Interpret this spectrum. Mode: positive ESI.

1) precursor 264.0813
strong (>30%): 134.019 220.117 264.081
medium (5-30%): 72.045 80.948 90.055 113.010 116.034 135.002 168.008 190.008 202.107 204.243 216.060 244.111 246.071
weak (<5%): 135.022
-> Losses from the precursor: H2O to 246.071. Low-mass fragments fit 116.034 C4H6NO3+, 90.055 C3H8NO2+, 72.045 C3H6NO+. RT = 35 s

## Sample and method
Organism: Homo sapiens
Mass spectrometer: Q Exactive
Sample: material: blood plasma
Data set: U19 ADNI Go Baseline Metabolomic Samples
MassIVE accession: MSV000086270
